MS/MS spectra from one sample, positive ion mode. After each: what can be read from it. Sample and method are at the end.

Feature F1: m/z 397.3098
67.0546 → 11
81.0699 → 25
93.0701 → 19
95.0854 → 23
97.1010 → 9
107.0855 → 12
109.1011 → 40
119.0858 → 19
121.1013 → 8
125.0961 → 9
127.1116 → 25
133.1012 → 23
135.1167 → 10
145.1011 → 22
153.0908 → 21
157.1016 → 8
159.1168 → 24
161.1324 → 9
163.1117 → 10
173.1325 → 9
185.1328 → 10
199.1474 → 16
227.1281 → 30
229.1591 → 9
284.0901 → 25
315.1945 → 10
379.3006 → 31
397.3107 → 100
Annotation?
Neutral losses: H2O to 379.3006. Fragments with one fitting formula: 173.1325 C13H17+, 161.1324 C12H17+, 159.1168 C12H15+, 157.1016 C12H13+, 145.1011 C11H13+, 135.1167 C10H15+, 133.1012 C10H13+, 125.0961 C8H13O+, 121.1013 C9H13+, 119.0858 C9H11+, 109.1011 C8H13+, 107.0855 C8H11+, 97.1010 C7H13+, 95.0854 C7H11+, 93.0701 C7H9+, 81.0699 C6H9+, 67.0546 C5H7+. Retention 4.2 min.

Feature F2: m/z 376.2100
67.0546 → 8 C5H7+
79.0544 → 6 C6H7+
81.0699 → 17 C6H9+
91.0542 → 6 C7H7+
93.0699 → 18 C7H9+
95.0856 → 9 C7H11+
105.0698 → 8 C8H9+
107.0855 → 8 C8H11+
119.0731 → 5
121.1008 → 8 C9H13+
130.0722 → 5
131.0856 → 5 C10H11+
133.0648 → 16 C9H9O+
134.0602 → 18 C8H8NO+
135.1169 → 9 C10H15+
145.1020 → 6 C11H13+
159.1172 → 9 C12H15+
173.1319 → 5 C13H17+
174.0906 → 6 C11H12NO+
216.1019 → 16 C13H14NO2+ loss of C8H16O3
267.1739 → 8 C19H23O+ loss of C2H7NO4
295.1695 → 7 C20H23O2+ loss of CH7NO3
312.1951 → 100 C20H26NO2+ loss of CH2O2 + H2O
313.1741 → 28
323.1642 → 6 C21H23O3+ loss of 2 H2O + NH3
330.2060 → 43 C20H28NO3+ loss of CH2O2
357.2697 → 24
376.2097 → 17 C21H30NO5+ precursor
Which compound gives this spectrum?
Tentative composition C21H30NO5+. Confidence 0.79. Retention 4.2 min.

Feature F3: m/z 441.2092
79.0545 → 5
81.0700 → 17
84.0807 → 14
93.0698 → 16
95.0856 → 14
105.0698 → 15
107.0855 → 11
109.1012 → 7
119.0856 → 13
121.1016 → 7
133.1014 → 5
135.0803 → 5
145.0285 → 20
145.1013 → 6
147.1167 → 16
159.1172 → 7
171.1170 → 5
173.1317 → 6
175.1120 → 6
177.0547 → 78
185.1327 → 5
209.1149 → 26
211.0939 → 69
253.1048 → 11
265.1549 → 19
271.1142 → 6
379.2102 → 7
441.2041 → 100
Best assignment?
Fragments with one fitting formula: 173.1317 C13H17+, 171.1170 C13H15+, 159.1172 C12H15+, 147.1167 C11H15+, 145.1013 C11H13+, 133.1014 C10H13+, 121.1016 C9H13+, 119.0856 C9H11+, 109.1012 C8H13+, 107.0855 C8H11+, 105.0698 C8H9+, 95.0856 C7H11+, 93.0698 C7H9+, 84.0807 C5H10N+, 81.0700 C6H9+, 79.0545 C6H7+. Retention 4.3 min.

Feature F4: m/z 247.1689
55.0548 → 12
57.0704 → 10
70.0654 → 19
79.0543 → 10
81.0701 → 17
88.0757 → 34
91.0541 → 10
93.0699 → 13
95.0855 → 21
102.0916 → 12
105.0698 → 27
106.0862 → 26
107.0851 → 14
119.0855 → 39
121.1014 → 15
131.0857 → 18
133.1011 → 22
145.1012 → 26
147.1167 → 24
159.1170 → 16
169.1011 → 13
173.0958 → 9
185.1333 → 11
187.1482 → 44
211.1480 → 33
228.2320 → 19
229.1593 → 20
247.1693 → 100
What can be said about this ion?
Neutral losses: H2O to 229.1593, 2 H2O to 211.1480, C2H4O2 to 187.1482. Fragments with one fitting formula: 159.1170 C12H15+, 147.1167 C11H15+, 145.1012 C11H13+, 133.1011 C10H13+, 131.0857 C10H11+, 121.1014 C9H13+, 119.0855 C9H11+, 107.0851 C8H11+, 105.0698 C8H9+, 95.0855 C7H11+, 93.0699 C7H9+, 91.0541 C7H7+, 81.0701 C6H9+, 79.0543 C6H7+, 70.0654 C4H8N+, 57.0704 C4H9+, 55.0548 C4H7+. Retention 4.3 min.

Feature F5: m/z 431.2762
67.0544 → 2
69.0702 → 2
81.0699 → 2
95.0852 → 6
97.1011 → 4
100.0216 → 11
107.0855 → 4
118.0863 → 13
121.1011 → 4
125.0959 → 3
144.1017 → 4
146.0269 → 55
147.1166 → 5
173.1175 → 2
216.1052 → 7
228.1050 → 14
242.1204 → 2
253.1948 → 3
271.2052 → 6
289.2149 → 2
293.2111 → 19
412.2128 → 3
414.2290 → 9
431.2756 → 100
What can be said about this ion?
Tentative composition C24H40NaO5+. This scan alone may not settle the call. Retention 4.3 min.

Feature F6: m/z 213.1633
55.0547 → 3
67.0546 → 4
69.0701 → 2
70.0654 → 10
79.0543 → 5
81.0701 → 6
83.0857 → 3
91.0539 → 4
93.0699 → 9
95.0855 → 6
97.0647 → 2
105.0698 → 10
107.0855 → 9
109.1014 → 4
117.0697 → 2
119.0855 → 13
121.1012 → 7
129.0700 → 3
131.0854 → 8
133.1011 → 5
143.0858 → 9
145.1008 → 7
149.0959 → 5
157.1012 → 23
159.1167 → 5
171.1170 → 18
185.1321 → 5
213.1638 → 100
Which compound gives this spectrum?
Neutral losses: C2H4 to 185.1321, C3H6 to 171.1170, C4H8 to 157.1012, C5H8 to 145.1008. Fragments with one fitting formula: 171.1170 C13H15+, 159.1167 C12H15+, 157.1012 C12H13+, 145.1008 C11H13+, 143.0858 C11H11+, 133.1011 C10H13+, 131.0854 C10H11+, 129.0700 C10H9+, 121.1012 C9H13+, 119.0855 C9H11+, 117.0697 C9H9+, 109.1014 C8H13+, 107.0855 C8H11+, 105.0698 C8H9+, 95.0855 C7H11+, 93.0699 C7H9+, 91.0539 C7H7+, 83.0857 C6H11+, 81.0701 C6H9+, 79.0543 C6H7+, 69.0701 C5H9+, 67.0546 C5H7+, 55.0547 C4H7+. Retention 4.3 min.

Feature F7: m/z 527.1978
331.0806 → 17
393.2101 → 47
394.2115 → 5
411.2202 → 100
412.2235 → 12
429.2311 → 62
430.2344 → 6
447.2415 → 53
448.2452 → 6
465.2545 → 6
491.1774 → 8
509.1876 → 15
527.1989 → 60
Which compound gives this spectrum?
Neutral losses: H2O to 509.1876, SO3 to 447.2415. Retention 4.3 min.

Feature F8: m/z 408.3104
81.0701 → 18 C6H9+
93.0700 → 9 C7H9+
95.0856 → 13 C7H11+
105.0700 → 10 C8H9+
107.0857 → 13 C8H11+
109.1013 → 10 C8H13+
119.0855 → 11 C9H11+
121.1014 → 10 C9H13+
123.1168 → 4 C9H15+
131.0856 → 5 C10H11+
133.1012 → 14 C10H13+
145.1015 → 11 C11H13+
147.1166 → 5 C11H15+
157.1011 → 5 C12H13+
159.1171 → 14 C12H15+
161.1326 → 5 C12H17+
173.1322 → 4 C13H17+
199.1488 → 11 C15H19+
213.1644 → 12 C16H21+ loss of C8H21NO4
241.1944 → 5
313.2169 → 6 C21H29O2+ loss of C3H13NO2
355.2629 → 100 C24H35O2+ loss of 2 H2O + NH3
356.2677 → 14
373.2755 → 14 C24H37O3+ loss of H2O + NH3
391.2086 → 5
What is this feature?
Tentatively 7alpha-hydroxy-3-oxo-5beta-cholan-24-oate, CC(CCC(=O)O)C1CCC2C3C(O)CC4CC(=O)CCC4(C)C3CCC12C or a related isomer (C24H38O4, [M+NH4]+). Class: Steroids and steroid derivatives. Confidence 0.66. Retention 4.3 min.
Candidates for C24H38O4 [M+NH4]+, with the chance of each: 0.30 Apocholic acid, CC(CCC(=O)O)C1CCC2=C3CCC4CC(O)CCC4(C)C3CC(O)C21C; 0.12 7alpha-hydroxy-3-oxo-5beta-cholan-24-oate, CC(CCC(=O)O)C1CCC2C3C(O)CC4CC(=O)CCC4(C)C3CCC12C; 0.58 none of these

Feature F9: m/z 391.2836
67.0547 → 6 C5H7+
81.0700 → 22 C6H9+
84.0809 → 6
93.0699 → 15 C7H9+
95.0854 → 23 C7H11+
105.0701 → 14 C8H9+
107.0854 → 27 C8H11+
109.1014 → 21 C8H13+
119.0857 → 21 C9H11+
121.1012 → 14 C9H13+
131.0855 → 14 C10H11+
133.1012 → 12 C10H13+
135.1167 → 19 C10H15+
145.1015 → 16 C11H13+
147.1172 → 18 C11H15+
159.1169 → 15 C12H15+
161.1330 → 16 C12H17+
175.1485 → 10 C13H19+
193.1223 → 15 C12H17O2+ loss of C12H22O2
199.1481 → 10 C15H19+ loss of C9H20O4
201.1640 → 10 C15H21+ loss of C9H18O4
213.1636 → 12 C16H21+ loss of C8H18O4
309.2570 → 30 C23H33+ loss of CH6O4
319.2424 → 16 C24H31+ loss of H8O4
337.2514 → 33 C24H33O+ loss of 3 H2O
355.2633 → 100 C24H35O2+ loss of 2 H2O
356.2669 → 12
373.2756 → 11 C24H37O3+ loss of H2O
What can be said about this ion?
Ion C24H39O4+, likely [M+H]+ of C24H38O4; structure open. Class: Steroids and steroid derivatives. Confidence 0.91. Retention 4.3 min.
Candidates for C24H38O4 [M+H]+, with the chance of each: 0.30 Apocholic acid, CC(CCC(=O)O)C1CCC2=C3CCC4CC(O)CCC4(C)C3CC(O)C21C; 0.08 CC(CCC(=O)O)C1CCC2C3CCC4CCCCC4(C)C3C(=O)C(O)C12C; 0.06 3beta-Hydroxy-11-oxo-5beta-cholan-24-oic Acid, CC(CCC(=O)O)C1CCC2C3CCC4CC(O)CCC4(C)C3C(=O)CC12C; 0.04 3a,7k-chenodeoxy-cholic-acid, CC(CCC(=O)O)C1CCC2C3C(=O)CC4CC(O)CCC4(C)C3CCC12C; 0.52 none of these

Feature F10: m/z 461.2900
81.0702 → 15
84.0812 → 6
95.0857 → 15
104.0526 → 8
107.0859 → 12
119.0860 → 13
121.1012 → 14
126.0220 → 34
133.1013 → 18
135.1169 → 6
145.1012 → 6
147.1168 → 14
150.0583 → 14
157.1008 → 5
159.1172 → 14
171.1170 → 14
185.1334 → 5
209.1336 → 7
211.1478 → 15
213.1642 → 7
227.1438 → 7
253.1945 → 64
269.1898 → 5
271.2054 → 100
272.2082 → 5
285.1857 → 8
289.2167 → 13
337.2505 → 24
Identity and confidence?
Fragments with one fitting formula: 171.1170 C13H15+, 159.1172 C12H15+, 157.1008 C12H13+, 147.1168 C11H15+, 145.1012 C11H13+, 135.1169 C10H15+, 133.1013 C10H13+, 121.1012 C9H13+, 119.0860 C9H11+, 107.0859 C8H11+, 95.0857 C7H11+, 84.0812 C5H10N+, 81.0702 C6H9+. Retention 4.3 min.

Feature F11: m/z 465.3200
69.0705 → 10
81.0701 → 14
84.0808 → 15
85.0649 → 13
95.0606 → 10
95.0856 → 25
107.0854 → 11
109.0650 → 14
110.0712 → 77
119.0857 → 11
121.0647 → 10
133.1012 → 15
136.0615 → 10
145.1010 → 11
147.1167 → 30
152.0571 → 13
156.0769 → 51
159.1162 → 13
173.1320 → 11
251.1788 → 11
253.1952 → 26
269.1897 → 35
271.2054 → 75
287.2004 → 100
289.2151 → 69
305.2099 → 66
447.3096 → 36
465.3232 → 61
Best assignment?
Neutral losses: H2O to 447.3096. Fragments with one fitting formula: 173.1320 C13H17+, 159.1162 C12H15+, 147.1167 C11H15+, 145.1010 C11H13+, 133.1012 C10H13+, 119.0857 C9H11+, 110.0712 C5H8N3+, 109.0650 C7H9O+, 107.0854 C8H11+, 95.0856 C7H11+, 95.0606 C5H7N2+, 85.0649 C5H9O+, 84.0808 C5H10N+, 81.0701 C6H9+, 69.0705 C5H9+. Formula candidates: C23H41N6O4+ 0.09. Retention 4.3 min.

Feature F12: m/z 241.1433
50.9026 → 20
67.0549 → 29 C5H7+ loss of C8H14O4
69.0702 → 21 C5H9+ loss of C8H12O4
81.0702 → 30 C6H9+ loss of C7H12O4
95.0853 → 31 C7H11+ loss of C6H10O4
105.0697 → 40 C8H9+ loss of C5H12O4
107.0496 → 28 C7H7O+ loss of C6H14O3
119.0857 → 31 C9H11+ loss of C4H10O4
121.1009 → 23 C9H13+ loss of C4H8O4
129.0693 → 32 C10H9+ loss of C3H12O4
131.0855 → 47 C10H11+ loss of C3H10O4
143.0859 → 29 C11H11+ loss of C2H10O4
145.1006 → 42 C11H13+ loss of C2H8O4
147.1177 → 25 C11H15+ loss of C2H6O4
157.1012 → 41 C12H13+ loss of CH8O4
159.1163 → 39 C12H15+ loss of CH6O4
171.1169 → 100
173.1322 → 46
181.0484 → 32
181.1229 → 37 C11H17O2+ loss of C2H4O2
185.1324 → 45
199.1483 → 40
227.1273 → 26 C12H19O4+ loss of CH2
What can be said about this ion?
Tentative composition C13H21O4+. Confidence 0.53. Retention 4.3 min.

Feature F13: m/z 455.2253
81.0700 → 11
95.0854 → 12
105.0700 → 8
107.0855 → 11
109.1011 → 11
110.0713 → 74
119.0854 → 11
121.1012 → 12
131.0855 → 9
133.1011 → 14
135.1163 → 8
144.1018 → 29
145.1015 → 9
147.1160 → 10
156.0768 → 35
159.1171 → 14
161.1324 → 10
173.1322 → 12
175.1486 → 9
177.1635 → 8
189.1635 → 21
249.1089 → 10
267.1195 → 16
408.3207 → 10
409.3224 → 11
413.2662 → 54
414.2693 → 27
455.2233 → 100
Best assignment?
Fragments with one fitting formula: 173.1322 C13H17+, 161.1324 C12H17+, 159.1171 C12H15+, 156.0768 C6H10N3O2+, 145.1015 C11H13+, 135.1163 C10H15+, 133.1011 C10H13+, 131.0855 C10H11+, 121.1012 C9H13+, 119.0854 C9H11+, 110.0713 C5H8N3+, 109.1011 C8H13+, 107.0855 C8H11+, 105.0700 C8H9+, 95.0854 C7H11+, 81.0700 C6H9+. Retention 4.3 min.

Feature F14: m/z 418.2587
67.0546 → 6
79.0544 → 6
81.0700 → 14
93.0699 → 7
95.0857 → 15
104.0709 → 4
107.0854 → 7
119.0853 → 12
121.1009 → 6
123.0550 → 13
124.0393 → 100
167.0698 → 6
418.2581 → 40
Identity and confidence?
Formula candidates: C24H36NO5+ 0.79. If C24H36NO5+: peaks explained: 167.0698 C9H11O3+, 121.1009 C9H13+, 119.0853 C9H11+, 107.0854 C8H11+, 95.0857 C7H11+, 93.0699 C7H9+, 81.0700 C6H9+, 79.0544 C6H7+, 67.0546 C5H7+. Retention 4.3 min.

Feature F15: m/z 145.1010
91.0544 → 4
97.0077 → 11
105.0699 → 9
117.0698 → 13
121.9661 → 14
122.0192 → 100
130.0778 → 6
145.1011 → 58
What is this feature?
Ion formula C11H13+; adduct and structure open. Some main peaks are unassigned, so the spectrum may be mixed. Retention 4.4 min.

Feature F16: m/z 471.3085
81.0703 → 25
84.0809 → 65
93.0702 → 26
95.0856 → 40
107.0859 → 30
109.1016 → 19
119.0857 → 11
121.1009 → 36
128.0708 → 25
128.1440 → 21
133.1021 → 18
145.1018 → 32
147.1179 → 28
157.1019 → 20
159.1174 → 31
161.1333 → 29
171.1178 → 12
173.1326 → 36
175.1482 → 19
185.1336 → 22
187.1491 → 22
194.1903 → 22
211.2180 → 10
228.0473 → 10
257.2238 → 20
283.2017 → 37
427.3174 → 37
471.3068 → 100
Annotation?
Neutral losses: CO2 to 427.3174. Fragments with one fitting formula: 173.1326 C13H17+, 171.1178 C13H15+, 161.1333 C12H17+, 159.1174 C12H15+, 157.1019 C12H13+, 145.1018 C11H13+, 128.1440 C8H18N+, 128.0708 C6H10NO2+, 121.1009 C9H13+, 119.0857 C9H11+, 109.1016 C8H13+, 107.0859 C8H11+, 95.0856 C7H11+, 93.0702 C7H9+, 84.0809 C5H10N+, 81.0703 C6H9+. Retention 4.4 min.

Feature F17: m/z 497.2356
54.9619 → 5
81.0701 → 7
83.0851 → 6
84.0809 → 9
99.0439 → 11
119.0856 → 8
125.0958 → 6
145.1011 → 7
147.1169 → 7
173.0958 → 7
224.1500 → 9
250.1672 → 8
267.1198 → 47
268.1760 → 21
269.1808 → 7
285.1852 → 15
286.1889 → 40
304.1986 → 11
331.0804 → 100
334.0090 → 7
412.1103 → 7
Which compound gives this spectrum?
Fragments with one fitting formula: 147.1169 C11H15+, 145.1011 C11H13+, 119.0856 C9H11+, 84.0809 C5H10N+, 83.0851 C6H11+, 81.0701 C6H9+. Retention 4.4 min.

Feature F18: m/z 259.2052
67.0547 → 7 C5H7+ loss of C13H20O
81.0700 → 8 C6H9+ loss of C12H18O
93.0701 → 13 C7H9+ loss of C11H18O
95.0855 → 14 C7H11+ loss of C11H16O
105.0701 → 22 C8H9+ loss of C10H18O
107.0490 → 21 C7H7O+ loss of C11H20
117.0698 → 13 C9H9+ loss of C9H18O
119.0857 → 15 C9H11+ loss of C9H16O
121.0647 → 70 C8H9O+ loss of C10H18
131.0857 → 18 C10H11+ loss of C8H16O
133.1016 → 7 C10H13+ loss of C8H14O
137.0596 → 8
143.0856 → 7 C11H11+ loss of C7H16O
145.1012 → 28 C11H13+ loss of C7H14O
147.1165 → 14 C11H15+ loss of C7H12O
149.0597 → 100
157.1012 → 13 C12H13+ loss of C6H14O
159.1170 → 23 C12H15+ loss of C6H12O
161.1325 → 21 C12H17+ loss of C6H10O
165.0547 → 17
171.1170 → 16 C13H15+ loss of C5H12O
173.1328 → 16 C13H17+ loss of C5H10O
185.1325 → 13 C14H17+ loss of C4H10O
199.1482 → 14 C15H19+ loss of C3H8O
224.1243 → 8
241.1580 → 6
241.1954 → 20 C18H25+ loss of H2O
259.2048 → 62 C18H27O+ precursor
Which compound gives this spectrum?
Ion formula C18H27O+; adduct and structure open. Confidence 1.00. Retention 4.4 min.

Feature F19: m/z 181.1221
56.9653 → 16
79.0544 → 3 C6H7+ loss of C5H10O2
81.0702 → 5 C6H9+ loss of C5H8O2
93.0699 → 8 C7H9+ loss of C4H8O2
95.0855 → 10 C7H11+ loss of C4H6O2
97.9913 → 4
107.0855 → 15 C8H11+ loss of C3H6O2
109.1008 → 2 C8H13+ loss of C3H4O2
116.0019 → 3
116.9721 → 8
119.0853 → 2 C9H11+ loss of C2H6O2
120.0807 → 3
121.0648 → 3 C8H9O+ loss of C3H8O
121.1011 → 13 C9H13+ loss of C2H4O2
125.0596 → 3 C7H9O2+ loss of C4H8
135.1168 → 30 C10H15+ loss of CH2O2
136.0759 → 2
138.0912 → 4
139.0754 → 4 C8H11O2+ loss of C3H6
139.9881 → 1
140.0681 → 3
140.9509 → 2
145.1013 → 7 C11H13+ loss of 2 H2O
163.1117 → 24 C11H15O+ loss of H2O
181.1221 → 100 C11H17O2+ precursor
What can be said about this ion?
Likely Dihydroactinidiolide, CC1(C)CCCC2(C)OC(=O)C=C12 (C11H16O2, [M+H]+). Class: Benzofurans. Confidence 0.71. Retention 4.4 min.
Candidates for C11H16O2 [M+H]+, with the chance of each: 0.71 Dihydroactinidiolide, CC1(C)CCCC2(C)OC(=O)C=C12; 0.29 none of these

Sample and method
Source: Mus musculus
Instrument: Q Exactive
Treatment: MV
Method: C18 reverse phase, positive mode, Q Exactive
Latitude and longitude as deposited: 42.06 N, 87.67 W
Material: stool
Extract: methanol-water (1:1)
Time: necropsy
Sleep: sleep deprivation
Strain: C57BL/6N
Data set: ONR Primary - Stool
Keywords: sleep, GNPS, ONR, Stool, Metabolomics
